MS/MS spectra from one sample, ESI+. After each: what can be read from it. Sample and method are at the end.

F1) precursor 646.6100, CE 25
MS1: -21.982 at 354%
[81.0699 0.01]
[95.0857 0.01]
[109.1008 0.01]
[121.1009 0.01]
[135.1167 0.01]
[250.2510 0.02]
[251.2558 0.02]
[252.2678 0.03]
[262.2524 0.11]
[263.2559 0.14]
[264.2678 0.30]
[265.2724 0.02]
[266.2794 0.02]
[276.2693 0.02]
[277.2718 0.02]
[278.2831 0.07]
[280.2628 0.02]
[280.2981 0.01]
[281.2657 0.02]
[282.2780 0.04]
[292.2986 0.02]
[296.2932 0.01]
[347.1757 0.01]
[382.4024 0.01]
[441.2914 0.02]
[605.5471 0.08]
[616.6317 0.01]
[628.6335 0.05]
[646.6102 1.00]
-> Tentatively the lipid Cer 40:0;O2 (C40H81NO3, [M+Na]+). This ion alone may not settle the call. (p = 0.70). RT = 14.7 min.
Peak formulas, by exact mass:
  646.6102 C40H81NNaO3+ precursor
  292.2986 C18H39NNa+
  280.2628 C18H34NO+
  276.2693 C19H34N+
  264.2678 C18H34N+
  262.2524 C18H32N+
  252.2678 C17H34N+
  250.2510 C15H33NNa+

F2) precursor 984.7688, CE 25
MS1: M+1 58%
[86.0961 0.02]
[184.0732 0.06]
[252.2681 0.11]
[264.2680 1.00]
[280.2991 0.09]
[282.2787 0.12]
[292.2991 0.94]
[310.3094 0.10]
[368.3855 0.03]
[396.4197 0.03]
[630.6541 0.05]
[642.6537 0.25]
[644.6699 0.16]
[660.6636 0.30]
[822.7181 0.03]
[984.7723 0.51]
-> Tentatively the lipid Hex2Cer 44:1;O2 (C56H107NO13, [M+H-H2O]+). (p = 0.61). RT = 14.8 min.
Peak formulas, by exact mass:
  984.7723 C56H106NO12+ precursor
  660.6636 C44H86NO2+
  644.6699 C44H86NO+
  642.6537 C44H84NO+
  630.6541 C43H84NO+
  292.2991 C20H38N+
  282.2787 C18H36NO+
  280.2991 C19H38N+
  264.2680 C18H34N+
  252.2681 C17H34N+

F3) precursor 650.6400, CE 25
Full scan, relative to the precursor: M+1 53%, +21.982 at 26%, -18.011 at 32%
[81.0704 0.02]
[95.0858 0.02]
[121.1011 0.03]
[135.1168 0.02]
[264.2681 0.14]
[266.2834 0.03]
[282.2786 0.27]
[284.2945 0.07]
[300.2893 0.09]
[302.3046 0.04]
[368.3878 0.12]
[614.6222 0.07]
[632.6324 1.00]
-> Tentatively the lipid Cer 42:1;O2 (C42H83NO3, [M+H]+). (p = 0.57). RT = 14.8 min.
Peak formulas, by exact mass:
  632.6324 C42H82NO2+ (H2O lost)
  614.6222 C42H80NO+ (2 H2O lost)
  368.3878 C24H50NO+
  302.3046 C18H40NO2+
  300.2893 C18H38NO2+
  284.2945 C18H38NO+
  282.2786 C18H36NO+
  264.2681 C18H34N+

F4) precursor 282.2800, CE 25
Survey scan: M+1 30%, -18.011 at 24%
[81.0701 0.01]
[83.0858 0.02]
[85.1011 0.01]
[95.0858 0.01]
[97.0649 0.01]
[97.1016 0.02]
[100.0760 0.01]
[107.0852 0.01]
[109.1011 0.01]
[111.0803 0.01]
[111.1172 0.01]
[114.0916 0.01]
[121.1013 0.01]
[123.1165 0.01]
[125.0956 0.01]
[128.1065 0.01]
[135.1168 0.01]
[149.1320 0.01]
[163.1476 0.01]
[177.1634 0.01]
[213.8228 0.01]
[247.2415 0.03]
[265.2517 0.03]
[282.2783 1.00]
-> Small ions: 123.1165 C9H15+, 114.0916 C6H12NO+, 111.1172 C8H15+, 111.0803 C7H11O+, 109.1011 C8H13+, 100.0760 C5H10NO+, 97.1016 C7H13+, 97.0649 C6H9O+, 95.0858 C7H11+, 85.1011 C6H13+, 83.0858 C6H11+, 81.0701 C6H9+. RT = 14.8 min

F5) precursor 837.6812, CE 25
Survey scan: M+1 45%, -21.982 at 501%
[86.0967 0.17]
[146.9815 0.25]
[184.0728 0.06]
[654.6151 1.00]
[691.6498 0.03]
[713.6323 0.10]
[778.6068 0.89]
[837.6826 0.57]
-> Probably SM 42:1;O2, C47H95N2O6P, as [M+Na]+. (p = 0.84). RT = 14.8 min.
Peak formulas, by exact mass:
  837.6826 C47H95N2NaO6P+ precursor
  778.6068 C44H86NNaO6P+ (C3H9N lost)
  654.6151 C42H81NNaO2+
  146.9815 C2H5NaO4P+
  86.0967 C5H12N+

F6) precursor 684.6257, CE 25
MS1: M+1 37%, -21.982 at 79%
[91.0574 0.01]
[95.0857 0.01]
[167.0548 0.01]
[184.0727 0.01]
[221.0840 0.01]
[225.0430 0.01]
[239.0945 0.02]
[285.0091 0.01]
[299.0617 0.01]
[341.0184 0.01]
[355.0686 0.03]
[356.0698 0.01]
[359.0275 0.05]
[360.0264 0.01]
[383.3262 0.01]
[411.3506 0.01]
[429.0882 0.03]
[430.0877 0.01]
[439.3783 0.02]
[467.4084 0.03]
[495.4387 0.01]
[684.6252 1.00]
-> Likely siloxane background ion. (p = 0.95). RT = 14.8 min

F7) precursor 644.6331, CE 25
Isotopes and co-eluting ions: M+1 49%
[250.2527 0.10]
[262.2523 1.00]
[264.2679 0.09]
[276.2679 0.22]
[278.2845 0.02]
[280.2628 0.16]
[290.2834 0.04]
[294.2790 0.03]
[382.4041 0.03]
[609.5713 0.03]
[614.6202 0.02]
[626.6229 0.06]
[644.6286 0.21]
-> Tentatively the lipid Cer 43:2;O2 (C43H83NO3, [M+H-H2O]+). (p = 0.70). RT = 14.8 min.
Peak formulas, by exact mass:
  644.6286 C43H82NO2+ precursor
  626.6229 C43H80NO+ (H2O lost)
  290.2834 C20H36N+
  280.2628 C18H34NO+
  276.2679 C19H34N+
  264.2679 C18H34N+
  262.2523 C18H32N+
  250.2527 C17H32N+

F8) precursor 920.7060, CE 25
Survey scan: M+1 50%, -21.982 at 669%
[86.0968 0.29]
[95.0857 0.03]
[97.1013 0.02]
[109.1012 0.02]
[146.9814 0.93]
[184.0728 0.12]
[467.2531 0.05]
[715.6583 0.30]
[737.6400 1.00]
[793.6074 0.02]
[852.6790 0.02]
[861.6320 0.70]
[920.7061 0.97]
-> Best ion formula, uncertain: C52H100NNaO8P+. (p = 0.66). RT = 14.9 min.
Peak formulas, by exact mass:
  920.7061 C52H100NNaO8P+ precursor
  467.2531 C23H41NaO6P+
  146.9814 C2H5NaO4P+
  86.0968 C5H12N+

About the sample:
Organism: Homo sapiens
Instrument: ABI Sciex 6600 TripleTOF
This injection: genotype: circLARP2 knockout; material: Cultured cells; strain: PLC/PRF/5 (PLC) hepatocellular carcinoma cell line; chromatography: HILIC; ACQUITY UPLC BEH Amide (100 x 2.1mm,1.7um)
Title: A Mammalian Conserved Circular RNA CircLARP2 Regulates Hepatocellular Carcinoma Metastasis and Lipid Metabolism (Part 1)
